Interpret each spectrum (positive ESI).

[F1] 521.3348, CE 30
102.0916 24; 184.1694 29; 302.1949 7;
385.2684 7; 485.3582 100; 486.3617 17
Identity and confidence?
Formula candidates: C26H50ClN2O6+ (score 0.42, explains 62%). Fragments with one fitting formula: 102.0916 C5H12NO+. Retention time: 6.1 min.

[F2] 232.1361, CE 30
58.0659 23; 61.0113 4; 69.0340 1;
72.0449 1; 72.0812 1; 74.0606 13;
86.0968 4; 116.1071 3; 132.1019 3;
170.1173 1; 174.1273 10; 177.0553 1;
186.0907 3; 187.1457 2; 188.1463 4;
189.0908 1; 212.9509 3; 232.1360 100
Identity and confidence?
Neutral losses: CO2 to 188.1463. Fragments with one fitting formula: 132.1019 C6H14NO2+, 116.1071 C6H14NO+, 86.0968 C5H12N+, 74.0606 C3H8NO+, 72.0449 C3H6NO+. Possible markers: 86.0968 (leucine or isoleucine immonium). Retention time: 6.2 min.

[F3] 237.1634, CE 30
107.0857 6 C8H11+; 131.0855 100 C10H11+; 132.0888 5;
177.0544 14; 222.1398 8; 237.1641 20 C18H21+ (precursor)
Which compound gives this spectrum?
Tentative composition C18H21+. This spectrum alone may not be enough to confirm it. Estimated probability 0.79. Retention time: 6.0 min.

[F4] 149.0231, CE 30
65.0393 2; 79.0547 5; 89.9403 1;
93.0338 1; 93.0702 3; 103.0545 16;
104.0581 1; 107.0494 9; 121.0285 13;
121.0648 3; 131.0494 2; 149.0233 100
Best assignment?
Ion formula C8H5O3+; adduct and structure open. Retention time: 5.7 min.

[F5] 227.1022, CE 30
70.0657 29 C4H8N+; 84.0449 44 C4H6NO+; 102.0916 38 C5H12NO+;
116.0708 100 C5H10NO2+; 123.9451 7; 128.9508 7;
146.9612 17; 153.9554 6; 163.1117 5;
163.9402 17; 181.0972 19 C9H13N2O2+ loss of CH2O2; 181.9506 51;
182.1537 5; 186.9556 7; 199.0858 5;
204.9667 8; 209.0922 17 C10H13N2O3+ loss of H2O; 227.1022 23 C10H15N2O4+ (precursor)
What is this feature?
[M+H]+ of C10H14N2O4; a weak lead is PyroGlu-Pro, O=C1CCC(C(=O)N2CCCC2C(=O)O)N1 or something close to it. Likely class: Carboxylic acids and derivatives. Estimated probability 0.50. Retention time: 6.0 min.
Chance of each structure: PyroGlu-Pro, O=C1CCC(C(=O)N2CCCC2C(=O)O)N1 as [M+H]+ 0.14 | CC1=NC(C(=O)N2CCCC2C(=O)O)CO1 as [M+H]+ 0.05 | Glu-Pro, NC(CCC(=O)O)C(=O)N1CCCC1C(=O)O as [M+H-H2O]+ 0.05 | none of these 0.76

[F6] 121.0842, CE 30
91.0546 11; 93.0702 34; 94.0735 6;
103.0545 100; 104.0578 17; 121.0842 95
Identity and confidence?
Ion formula C8H10N+; adduct and structure open. The selected precursor is its M+1 isotope peak. Estimated probability 0.96. The spectrum may be mixed. Retention time: 5.7 min.

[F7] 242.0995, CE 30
57.0705 1 C4H9+; 70.0656 1 C4H8N+; 84.0449 2 C4H6NO+;
84.0816 1 C5H10N+; 86.0969 3 C5H12N+; 89.0601 2 C4H9O2+;
95.0854 1 C7H11+; 97.1012 1 C7H13+; 109.1010 1 C8H13+;
112.0371 13 C3H7NNaO2+; 113.0964 1 C7H13O+; 129.0657 1;
132.1019 2 C6H14NO2+; 141.9587 1; 153.0520 8 C6H10NaO3+ loss of C3H7NO2;
171.0631 1 C6H12NaO4+ loss of C3H5NO; 194.0793 1 C8H13NNaO3+ loss of CH4O2; 196.1266 2;
197.1287 2; 224.0683 1; 224.0889 11 C9H15NNaO4+ loss of H2O;
242.0997 100 C9H17NNaO5+ (precursor)
Which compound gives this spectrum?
[M+Na]+ of C9H17NO5, probably pantothenic acid, CC(C)(CO)C(O)C(=O)NCCC(=O)O. Estimated probability 0.81. Retention time: 6.0 min.
Chance of each structure for C9H17NO5 [M+Na]+: pantothenic acid, CC(C)(CO)C(O)C(=O)NCCC(=O)O 0.81 | none of these 0.19

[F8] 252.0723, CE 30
60.0815 9; 81.0702 3 C6H9+; 86.0967 4;
104.1072 16; 120.0805 3; 121.1013 3;
132.1017 4; 136.0617 34; 147.0804 5;
148.9770 13; 149.0596 11 C7H7N3O+•; 149.0963 3;
152.0468 8; 162.0772 49 C7H8N5+ loss of C2H2O4; 175.0751 3;
188.0565 10 C8H6N5O+ loss of CH2O2 + H2O; 192.0513 28 C7H6N5O2+ loss of C2H4O2; 193.0858 42;
206.0670 23 C8H8N5O2+ loss of CH2O2; 229.9279 8; 234.0622 22 C9H8N5O3+ loss of H2O;
252.0725 100 C9H10N5O4+ (precursor)
What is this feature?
[M+H]+ of C9H9N5O4; best candidate, uncertain: 2-(9H-purin-6-ylamino)butanedioic acid, O=C(O)CC(Nc1ncnc2[nH]cnc12)C(=O)O. Likely class: Carboxylic acids and derivatives. Estimated probability 0.57. Retention time: 6.0 min.
Chance of each structure for C9H9N5O4 [M+H]+: 2-(9H-purin-6-ylamino)butanedioic acid, O=C(O)CC(Nc1ncnc2[nH]cnc12)C(=O)O 0.57 | none of these 0.43

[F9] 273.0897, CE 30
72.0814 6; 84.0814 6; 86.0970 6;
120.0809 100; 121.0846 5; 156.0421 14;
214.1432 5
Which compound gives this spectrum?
Formula candidates: C11H17N2O4S+ (score 0.88, explains 75%). If right, neutral C11H16N2O4S, [M+H]+. Assuming C11H17N2O4S+: main product ions: 120.0809 C8H10N+, 86.0970 C5H12N+, 84.0814 C5H10N+, 72.0814 C4H10N+. Retention time: 5.9 min.

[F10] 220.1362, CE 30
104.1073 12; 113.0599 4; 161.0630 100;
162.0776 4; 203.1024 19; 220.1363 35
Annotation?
Formula candidates: C10H22NO2S+ (score 0.79, explains 60%). If right, neutral C10H21NO2S, [M+H]+. Assuming C10H22NO2S+: fragment formulas: 161.0630 C7H13O2S+, 113.0599 C6H9O2+, 104.1073 C5H14NO+. Neutral losses: C3H9N to 161.0630. Retention time: 5.8 min.

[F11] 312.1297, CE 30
180.0879 100 C7H10N5O+; 181.0919 5
Best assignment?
[M+H]+ of C12H17N5O5; a weak lead is N2,N2-Dimethylguanosine, CN(C)c1nc2c(ncn2C2OC(CO)C(O)C2O)c(=O)[nH]1 or something close to it. Likely class: Purine nucleosides. Estimated probability 0.52. Retention time: 6.0 min.
Chance of each structure for C12H17N5O5 [M+H]+: N2,N2-Dimethylguanosine, CN(C)c1nc2c(ncn2C2OC(CO)C(O)C2O)c(=O)[nH]1 0.28 | CCNc1nc2c(=O)[nH]cnc2n1C1OC(CO)C(O)C1O 0.04 | none of these 0.68

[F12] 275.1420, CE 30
70.0656 4 C4H8N+; 71.0498 2 C4H7O+; 84.0507 2;
84.0810 2 C5H10N+; 85.0290 2 C4H5O2+; 86.0971 4 C5H12N+;
95.0862 3 C7H11+; 100.0760 5 C5H10NO+; 122.9249 4;
126.1278 37 C8H16N+; 131.9742 5; 133.1010 3 C10H13+;
144.1019 3 C7H14NO2+; 147.1158 2; 160.0964 4 C7H14NO3+;
160.9863 2; 181.1335 4 C10H17N2O+ loss of C2H6O2S; 226.8938 3;
252.0927 2; 275.1422 100 C12H23N2O3S+ (precursor)
Which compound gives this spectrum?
Tentative composition C12H23N2O3S+. A better scan would help confirm this. Estimated probability 0.72. Retention time: 6.2 min.

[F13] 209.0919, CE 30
58.0661 7 C3H8N+; 60.0815 86; 70.0660 5 C4H8N+;
79.0547 21 C6H7+; 84.9601 15; 94.0656 35 C6H8N+;
105.0702 27 C8H9+; 107.0858 100 C8H11+; 109.0654 6 C7H9O+;
120.0449 6 C7H6NO+ loss of C3H7NO2; 120.0812 6 C8H10N+ loss of C2H3NO3; 136.0758 17 C8H10NO+ loss of C2H3NO2;
143.9966 11; 146.0601 23 C9H8NO+ loss of CH5NO2; 149.0598 27 C9H9O2+ loss of CH4N2O;
150.0534 11; 151.0753 79 C9H11O2+ loss of CH2N2O; 164.0703 8 C9H10NO2+ loss of CH3NO;
174.0547 12 C10H8NO2+ loss of H2O + NH3; 181.0976 7 C9H13N2O2+ loss of CO; 192.0652 23 C10H10NO3+ loss of NH3;
209.0919 13 C10H13N2O3+ (precursor)
Identity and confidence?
[M+H]+ of C10H12N2O3; a weak lead is Kynurenine, Nc1ccccc1C(=O)CC(N)C(=O)O or something close to it. Estimated probability 0.69. Retention time: 5.7 min.
Chance of each structure for C10H12N2O3 [M+H]+: Kynurenine, Nc1ccccc1C(=O)CC(N)C(=O)O 0.33 | none of these 0.67

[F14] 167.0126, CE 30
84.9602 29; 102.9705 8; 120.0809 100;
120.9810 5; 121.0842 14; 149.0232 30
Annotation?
Unknown. The spectrum may be mixed. Retention time: 6.1 min.

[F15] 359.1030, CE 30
88.0220 7 C3H6NS+; 132.0477 4 C5H10NOS+; 159.0584 12 C6H11N2OS+;
184.0968 8 C9H14NO3+; 243.1160 8; 261.1264 100 C11H21N2O3S+ loss of H3PO4;
262.1291 8
Annotation?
[M+H]+ of C11H23N2O7PS, probably Phosphopantetheine, CC(C)(COP(=O)(O)O)C(O)C(=O)NCCC(=O)NCCS. Likely class: Organic phosphoric acids and derivatives. Estimated probability 0.80. Retention time: 6.1 min.
Chance of each structure for C11H23N2O7PS [M+H]+: Phosphopantetheine, CC(C)(COP(=O)(O)O)C(O)C(=O)NCCC(=O)NCCS 0.80 | none of these 0.20

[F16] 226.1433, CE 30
58.0659 1 C3H8N+; 70.0657 4 C4H8N+; 72.0813 1 C4H10N+;
84.0449 6 C4H6NO+; 84.0812 2 C5H10N+; 102.0916 18 C5H12NO+;
116.0708 12 C5H10NO2+; 161.9692 2; 166.0579 2;
179.9551 2; 181.0974 4; 182.1545 3 C11H20NO+ loss of CO2;
199.0868 1; 209.0916 3; 226.1431 100 C12H20NO3+ (precursor)
Which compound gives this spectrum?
Tentative composition C12H20NO3+. Estimated probability 0.66. Retention time: 6.0 min.

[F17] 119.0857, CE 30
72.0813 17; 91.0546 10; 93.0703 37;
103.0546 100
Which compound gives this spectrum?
Fragments with one fitting formula: 103.0546 C8H7+, 93.0703 C7H9+, 91.0546 C7H7+. The spectrum may be mixed. Retention time: 5.8 min.

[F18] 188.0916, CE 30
69.0341 19 C4H5O+; 71.0497 100 C4H7O+; 72.0815 15 C4H10N+;
76.0398 39 C2H6NO2+; 83.0860 17 C6H11+; 84.0448 17 C4H6NO+;
86.0968 17 C5H12N+; 88.0220 100; 96.0446 27 C5H6NO+ loss of C3H8O3;
113.0598 29 C6H9O2+ loss of C2H5NO2; 115.0392 17 C5H7O3+ loss of C3H7NO; 123.9456 16;
128.0706 16 C6H10NO2+ loss of C2H4O2; 131.0704 15 C6H11O3+ loss of C2H3NO; 142.0862 48 C7H12NO2+ loss of CH2O2;
142.1226 51; 146.0600 16; 160.0965 37 C7H14NO3+ loss of CO;
170.0815 27 C8H12NO3+ loss of H2O; 170.1177 14; 181.9506 17;
188.0918 83 C8H14NO4+ (precursor)
Annotation?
Ion formula C8H14NO4+; adduct and structure open. Likely class: Carboxylic acids and derivatives. Estimated probability 1.00. Retention time: 6.1 min.

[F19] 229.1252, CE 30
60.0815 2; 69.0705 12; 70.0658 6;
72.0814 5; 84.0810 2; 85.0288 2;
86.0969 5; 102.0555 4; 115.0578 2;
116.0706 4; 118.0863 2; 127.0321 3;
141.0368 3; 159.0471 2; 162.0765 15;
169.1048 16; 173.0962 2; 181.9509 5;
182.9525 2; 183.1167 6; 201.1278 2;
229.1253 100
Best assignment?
Neutral losses: C2H4O2 to 169.1048. Fragments with one fitting formula: 118.0863 C5H12NO2+, 116.0706 C5H10NO2+, 85.0288 C4H5O2+, 69.0705 C5H9+. Retention time: 5.9 min.

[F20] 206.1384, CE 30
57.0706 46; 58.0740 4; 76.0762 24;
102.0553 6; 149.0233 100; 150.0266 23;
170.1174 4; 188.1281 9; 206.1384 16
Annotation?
Ion formula C9H20NO4+; adduct and structure open. Much of the strong signal is not assigned to this ion. Retention time: 6.1 min.

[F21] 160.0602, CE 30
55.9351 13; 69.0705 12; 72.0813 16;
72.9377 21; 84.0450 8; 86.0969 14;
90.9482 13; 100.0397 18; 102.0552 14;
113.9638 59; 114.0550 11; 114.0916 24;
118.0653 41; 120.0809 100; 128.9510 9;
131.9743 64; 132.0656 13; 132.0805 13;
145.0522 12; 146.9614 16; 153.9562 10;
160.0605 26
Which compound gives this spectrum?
Ion formula C6H10NO4+; adduct and structure open. This ion alone may not settle the call. Much of the strong signal is not assigned to this ion. The spectrum may be mixed. Retention time: 5.8 min.

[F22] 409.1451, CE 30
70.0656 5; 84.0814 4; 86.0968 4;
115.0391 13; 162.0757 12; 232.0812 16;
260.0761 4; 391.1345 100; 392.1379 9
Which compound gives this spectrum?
Fragments with one fitting formula: 115.0391 C5H7O3+, 70.0656 C4H8N+. Retention time: 5.8 min.

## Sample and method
Organism: Mus musculus
Acquired on: Thermo Q Exactive Orbitrap
Material: kidney
Method: positive mode
Time: day 21 after surgery
Strain: C57BL/6
Treatment: unilateral ischemia-reperfusion (UIR)
This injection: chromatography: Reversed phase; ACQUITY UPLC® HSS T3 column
Data set: The metabolomic resetting effect of FG4592 in AKI to CKD transition-day 21
Accession: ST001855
